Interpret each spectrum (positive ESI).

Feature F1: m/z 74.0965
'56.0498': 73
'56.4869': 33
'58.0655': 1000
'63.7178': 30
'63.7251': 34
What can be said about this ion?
C4H12N+; most likely C4H11N as [M+H]+. No structure assigned. Class: Organonitrogen compounds. This scan alone may not settle the call. RT 20.0 min. CE 53.
Assigned peaks: 58.0655 C3H8N+ loss of CH4
Chance of each structure: N-methylpropylamine, CCCNC as [M+H]+, p=0.12 | Diethylamine, CCNCC as [M+H]+, p=0.06 | N-Butylamine, CCCCN as [M+H]+, p=0.06 | Tetramethylammonium, C[N+](C)(C)C as [M]+, p=0.04 | something else, p=0.72

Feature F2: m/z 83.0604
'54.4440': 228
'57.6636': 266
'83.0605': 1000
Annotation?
Tentative composition C4H7N2+. This scan alone may not settle the call. RT 20.1 min. CE 53.

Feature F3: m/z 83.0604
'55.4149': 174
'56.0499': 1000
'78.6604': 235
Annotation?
Ion formula C4H7N2+; adduct and structure open. This scan alone may not settle the call. RT 20.1 min. CE 53.
Assigned peaks: 56.0499 C3H6N+ loss of HCN
Chance of each structure for C4H6N2 [M+H]+: Fomepizole, Cc1cn[nH]c1, p=0.14 | 1-Methylimidazole, Cn1ccnc1, p=0.04 | something else, p=0.82

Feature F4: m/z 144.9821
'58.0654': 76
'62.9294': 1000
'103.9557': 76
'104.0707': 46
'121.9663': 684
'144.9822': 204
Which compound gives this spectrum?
Reads as inorganic or metal-containing ion. RT 20.1 min. CE 53.

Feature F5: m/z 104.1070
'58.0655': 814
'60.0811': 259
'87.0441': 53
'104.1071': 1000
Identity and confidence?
Tentatively Choline, C[N+](C)(C)CCO or a related isomer (C5H14NO, [M]+). Class: Organonitrogen compounds. The spectrum may be mixed. RT 20.1 min. CE 53.
Assigned peaks: 104.1071 C5H14NO+ (precursor) | 60.0811 C3H10N+ loss of C2H4O | 58.0655 C3H8N+ loss of C2H6O
Chance of each structure for C5H14NO [M]+: Choline, C[N+](C)(C)CCO, p=0.46 | something else, p=0.54

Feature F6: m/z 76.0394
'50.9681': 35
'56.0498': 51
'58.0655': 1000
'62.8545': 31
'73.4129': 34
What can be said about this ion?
Tentative composition C2H6NO2+. Some main peaks are unassigned, so the spectrum may be mixed. RT 20.1 min. CE 53.

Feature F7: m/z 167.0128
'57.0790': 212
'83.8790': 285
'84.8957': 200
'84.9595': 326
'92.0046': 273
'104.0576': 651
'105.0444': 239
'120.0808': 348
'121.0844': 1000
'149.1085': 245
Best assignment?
Reads as inorganic or metal-containing ion. This scan alone may not settle the call. RT 20.1 min. CE 53.

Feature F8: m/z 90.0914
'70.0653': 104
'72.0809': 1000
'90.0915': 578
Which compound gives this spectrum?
[M+H]+ of C4H11NO, probably Dimethylethanolamine, CN(C)CCO. Class: Organonitrogen compounds. RT 20.1 min. CE 53.
Assigned peaks: 90.0915 C4H12NO+ (precursor) | 72.0809 C4H10N+ loss of H2O
Chance of each structure for C4H11NO [M+H]+: Dimethylethanolamine, CN(C)CCO, p=0.77 | something else, p=0.23

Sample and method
Sample origin: Mus musculus
Instrument: Thermo Q Exactive Orbitrap
Study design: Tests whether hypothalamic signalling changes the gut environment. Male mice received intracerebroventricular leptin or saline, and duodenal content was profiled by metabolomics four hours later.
Material: duodenum intestinal content
Treatment: vehicle (saline)
Time: 4 h after injection
Sample: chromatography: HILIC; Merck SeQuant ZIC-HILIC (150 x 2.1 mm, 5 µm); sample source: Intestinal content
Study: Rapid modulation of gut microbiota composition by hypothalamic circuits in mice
